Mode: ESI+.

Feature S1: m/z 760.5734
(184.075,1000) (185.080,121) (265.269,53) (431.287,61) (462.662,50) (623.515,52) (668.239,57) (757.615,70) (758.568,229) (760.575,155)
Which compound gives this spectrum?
Tentatively the lipid PC 34:2 (C42H80NO8P, [M+H]+). What was isolated is the M+2 isotope of that ion. (p = 0.60). Observed at 302 s.

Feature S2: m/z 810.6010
(130.064,64)[C9H8N+] (184.075,1000)[C12H10NO+] (233.118,72)[C14H17O3+] (507.437,66)[C32H59O4+] (552.274,68) (568.984,68) (622.608,64) (636.969,64) (808.493,74) (810.602,517)[C46H85NO8P+ precursor]
What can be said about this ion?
Ion C46H85NO8P+, likely [M+H]+ of C46H84NO8P; structure open. (p = 0.79). Observed at 270 s.

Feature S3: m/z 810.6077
(184.075,1000)[C12H10NO+] (185.082,66)[C9H13O4+] (223.116,83) (303.120,87) (415.031,76) (604.350,68) (735.315,70) (754.362,77) (807.052,81) (810.604,589)[C46H85NO8P+ precursor]
Best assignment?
Tentatively the lipid PC 38:4 (C46H84NO8P, [M+H]+). A better scan would help confirm this. (p = 0.67). Observed at 270 s.

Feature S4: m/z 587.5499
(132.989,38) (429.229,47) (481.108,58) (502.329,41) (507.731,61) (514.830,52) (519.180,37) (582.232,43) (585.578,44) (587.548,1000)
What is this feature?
Composition C36H72N2NaO2+; not identified further. This ion alone may not settle the call. Observed at 317 s.

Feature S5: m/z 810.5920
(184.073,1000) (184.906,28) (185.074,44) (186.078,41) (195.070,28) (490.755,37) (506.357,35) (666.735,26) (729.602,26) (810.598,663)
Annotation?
Likely the lipid PC 38:4 (C46H84NO8P, [M+H]+). (p = 0.74). Observed at 291 s.

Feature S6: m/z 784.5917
(87.985,126) (125.002,102) (146.985,99)[C4H4O4P+] (184.074,1000) (321.279,88)[C21H37O2+] (617.050,94) (678.627,88) (700.996,94) (781.557,104) (784.584,585)[C44H83NO8P+ precursor]
What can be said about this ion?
Ion C44H83NO8P+, likely [M+H]+ of C44H82NO8P; structure open. A better scan would help confirm this. (p = 0.72). Observed at 302 s.

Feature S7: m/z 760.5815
(184.014,50)[C7H7NO3P+] (184.075,1000)[C12H10NO+] (295.276,41) (318.788,40) (366.723,63) (543.164,40) (623.508,41) (719.064,58) (758.574,170) (760.582,117)[C42H83NO8P+ precursor]
What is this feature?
Likely the lipid PC 34:1 (C42H82NO8P, [M+H]+). (p = 0.74). Observed at 302 s.

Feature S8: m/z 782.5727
(124.999,77) (184.073,1000) (185.077,81) (263.260,54) (577.514,98) (599.493,83) (723.496,80)[C39H73NaO8P+] (724.517,53) (780.550,60) (782.563,393)[C42H82NNaO8P+ precursor]
Annotation?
Tentative composition C42H82NNaO8P+. A better scan would help confirm this. (p = 0.89). Observed at 327 s.

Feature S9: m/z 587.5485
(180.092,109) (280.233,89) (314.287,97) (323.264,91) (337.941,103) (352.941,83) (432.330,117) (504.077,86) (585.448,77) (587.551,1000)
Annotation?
Composition C36H72N2NaO2+; not identified further. This ion alone may not settle the call. Observed at 313 s.

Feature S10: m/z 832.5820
(184.075,1000)[C12H10NO+] (185.052,114) (306.834,106) (452.815,114) (649.516,370) (650.517,103) (737.055,103) (773.511,171)[C45H74O8P+] (774.518,304) (832.588,810)[C48H83NO8P+ precursor]
What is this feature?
Tentatively the lipid PC 40:7 (C48H82NO8P, [M+H]+). (p = 0.57). Observed at 311 s.

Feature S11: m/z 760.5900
(175.115,79) (184.073,1000) (274.088,66) (444.765,81) (451.255,64) (623.493,77)[C34H72O7P+] (637.159,96) (706.584,72) (758.564,251) (760.598,141)
Which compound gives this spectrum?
Tentatively the lipid PC 34:1 (C42H82NO8P, [M+H]+). A better scan would help confirm this. (p = 0.66). Observed at 298 s.

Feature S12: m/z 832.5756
(184.077,1000)[C12H10NO+] (572.710,91) (627.530,101) (649.511,417) (650.511,125) (651.505,108) (756.624,96) (773.490,132) (774.517,103) (832.579,825)[C48H83NO8P+ precursor]
What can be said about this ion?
Tentative composition C48H83NO8P+. A better scan would help confirm this. (p = 0.51). Observed at 317 s.

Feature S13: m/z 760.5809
(80.951,39) (125.000,97)[C2H6O4P+] (138.060,41) (146.980,37) (184.073,1000) (185.079,44) (427.790,53) (758.576,319) (758.636,47) (760.586,242)[C42H83NO8P+ precursor]
Best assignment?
Likely the lipid PC 34:1 (C42H82NO8P, [M+H]+). A better scan would help confirm this. (p = 0.88). Observed at 303 s.

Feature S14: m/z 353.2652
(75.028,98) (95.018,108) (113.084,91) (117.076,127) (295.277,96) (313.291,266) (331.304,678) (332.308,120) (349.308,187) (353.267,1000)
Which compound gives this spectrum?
Tentative composition C19H38NaO4+. This ion alone may not settle the call. Some main peaks are unassigned, so the spectrum may be mixed. Observed at 312 s.

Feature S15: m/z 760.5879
(140.071,50)[C7H10NO2+] (184.075,1000)[C12H10NO+] (185.073,142) (316.790,43) (375.865,46) (701.716,43) (730.472,65) (757.633,57) (758.563,214) (760.598,72)
Annotation?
Likely the lipid PC 34:1 (C42H82NO8P, [M+H]+). (p = 0.74). Observed at 300 s.

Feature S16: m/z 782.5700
(86.099,55) (146.987,61) (184.074,1000)[C12H10NO+] (185.084,47) (186.073,64) (599.490,115) (723.496,73)[C41H72O8P+] (724.507,167) (779.604,78) (782.569,352)[C44H81NO8P+ precursor]
What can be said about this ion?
Tentatively the lipid PC 36:4 (C44H80NO8P, [M+H]+). (p = 0.65). Observed at 324 s.

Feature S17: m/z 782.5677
(146.980,61) (184.073,1000) (185.074,61) (361.269,49)[C23H37O3+] (577.529,44) (599.508,192) (723.485,110)[C41H72O8P+] (725.503,40) (780.589,74) (782.566,572)[C44H81NO8P+ precursor]
Annotation?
Tentatively the lipid PC 36:4 (C44H80NO8P, [M+H]+). (p = 0.57). Observed at 327 s.

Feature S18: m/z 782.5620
(111.023,60) (146.984,71)[C4H4O4P+] (184.074,1000) (186.086,60) (577.521,69)[C37H69O4+] (599.500,122) (723.500,68) (780.499,76) (780.590,124) (782.557,402)[C42H82NNaO8P+ precursor]
What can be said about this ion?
Tentative composition C42H82NNaO8P+. (p = 0.66). Observed at 314 s.

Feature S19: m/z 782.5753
(111.119,41) (184.075,1000)[C12H10NO+] (185.069,42) (577.527,66) (721.539,46) (724.508,58) (779.606,78) (780.553,76) (780.587,63) (782.569,538)[C44H81NO8P+ precursor]
What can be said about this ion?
Tentatively the lipid PC 36:4 (C44H80NO8P, [M+H]+). (p = 0.57). Observed at 320 s.

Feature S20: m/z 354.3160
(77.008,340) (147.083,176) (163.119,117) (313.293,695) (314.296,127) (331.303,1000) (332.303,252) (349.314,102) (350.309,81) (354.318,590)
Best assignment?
Unknown. Observed at 322 s.

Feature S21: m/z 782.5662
(184.074,1000) (185.076,151) (400.721,62) (577.513,94) (597.499,81) (600.503,65) (723.490,126)[C39H73NaO8P+] (724.493,77)[C38H72NNaO8P+] (730.312,69) (782.566,450)[C42H82NNaO8P+ precursor]
Best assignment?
Tentative composition C42H82NNaO8P+. (p = 0.66). Observed at 319 s.

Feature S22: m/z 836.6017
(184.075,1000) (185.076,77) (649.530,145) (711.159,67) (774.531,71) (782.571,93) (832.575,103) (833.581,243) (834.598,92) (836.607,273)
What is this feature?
Tentative composition C48H85NO8P+. What was isolated is the M+2 isotope of that ion. (p = 0.60). Observed at 319 s.

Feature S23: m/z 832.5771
(184.074,1000)[C12H10NO+] (532.647,98) (649.510,288) (650.521,102) (651.534,92) (753.883,116) (773.497,172) (774.517,106) (829.028,92) (832.584,412)[C48H83NO8P+ precursor]
What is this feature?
Likely the lipid PC 40:7 (C48H82NO8P, [M+H]+). A better scan would help confirm this. (p = 0.70). Observed at 316 s.

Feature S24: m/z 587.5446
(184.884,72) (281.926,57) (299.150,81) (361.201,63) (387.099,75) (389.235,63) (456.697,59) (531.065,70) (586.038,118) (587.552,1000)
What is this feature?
Composition C36H72N2NaO2+; not identified further. This ion alone may not settle the call. Observed at 316 s.

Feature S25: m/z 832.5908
(184.071,1000)[C5H15NO4P+] (280.101,112) (561.712,112) (582.322,129)[C30H49NO8P+] (627.537,171)[C41H71O4+] (649.520,199) (650.528,210) (773.509,339)[C45H74O8P+] (775.549,157) (830.579,115)
What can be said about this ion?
Likely the lipid PC 40:7 (C48H82NO8P, [M+H]+). A better scan would help confirm this. (p = 0.78). Observed at 313 s.

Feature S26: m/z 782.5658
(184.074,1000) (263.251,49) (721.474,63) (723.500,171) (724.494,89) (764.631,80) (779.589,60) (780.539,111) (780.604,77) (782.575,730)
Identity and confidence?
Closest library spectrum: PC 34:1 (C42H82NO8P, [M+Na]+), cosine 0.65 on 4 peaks; too weak to name it. Observed at 323 s.

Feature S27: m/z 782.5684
(86.097,103)[C5H12N+] (146.980,103) (184.075,1000)[C12H10NO+] (185.077,68) (577.519,75)[C37H69O4+] (599.492,111) (723.501,188) (724.520,88)[C41H75NO7P+] (780.576,197) (782.568,625)[C44H81NO8P+ precursor]
What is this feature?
Tentatively the lipid PC 36:4 (C44H80NO8P, [M+H]+). (p = 0.65). Observed at 321 s.

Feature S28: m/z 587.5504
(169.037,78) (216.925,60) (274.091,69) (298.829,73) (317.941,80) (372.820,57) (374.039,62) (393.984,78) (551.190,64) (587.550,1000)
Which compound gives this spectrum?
Composition C36H72N2NaO2+; not identified further. This ion alone may not settle the call. Observed at 314 s.

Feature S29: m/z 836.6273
(133.102,75)[C10H13+] (152.111,75) (184.075,1000)[C12H10NO+] (185.077,85) (650.516,139) (721.485,99)[C40H75KO6P+] (832.578,305) (833.581,372) (834.579,162) (836.623,531)[C47H92KNO6P+ precursor]
Identity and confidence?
Tentative composition C47H92KNO6P+. This ion alone may not settle the call. (p = 0.87). Observed at 318 s.

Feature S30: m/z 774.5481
(184.074,1000) (185.077,243) (310.310,88)[C20H40NO+] (385.190,129) (385.281,190) (386.279,173) (391.284,120)[C24H39O4+] (410.804,88) (771.515,120) (772.609,155)
Identity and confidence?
Tentative composition C45H77NO7P+. A better scan would help confirm this. (p = 0.80). Observed at 327 s.

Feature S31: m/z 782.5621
(146.982,73) (149.929,62) (184.075,1000)[C12H10NO+] (186.085,57) (599.500,164) (600.514,72) (723.490,197)[C39H73NaO8P+] (780.549,97) (780.594,72) (782.568,616)[C42H82NNaO8P+ precursor]
What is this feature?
Tentative composition C42H82NNaO8P+. Likely class: Glycerophospholipids. (p = 0.85). Observed at 325 s.

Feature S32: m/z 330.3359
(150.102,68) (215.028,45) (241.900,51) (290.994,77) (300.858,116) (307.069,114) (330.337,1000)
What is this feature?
Tentative composition C20H44NO2+. A better scan would help confirm this. Observed at 265 s.

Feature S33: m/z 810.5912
(184.075,1000)[C12H10NO+] (198.025,115) (210.897,109) (216.926,143) (358.787,103) (556.379,109) (632.675,112) (748.519,118)[C43H75NO7P+] (808.479,125) (810.598,623)[C46H85NO8P+ precursor]
Identity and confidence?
Tentatively the lipid PC 38:4 (C46H84NO8P, [M+H]+). A better scan would help confirm this. (p = 0.63). Observed at 264 s.

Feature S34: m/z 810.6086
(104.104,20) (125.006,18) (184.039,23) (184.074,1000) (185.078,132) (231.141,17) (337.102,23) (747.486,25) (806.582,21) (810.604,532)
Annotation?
Ion C46H85NO8P+, likely [M+H]+ of C46H84NO8P; structure open. A better scan would help confirm this. (p = 0.90). Observed at 298 s.

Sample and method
Source: Homo sapiens
Instrument: maXis
Dataset: DrugMetabolism
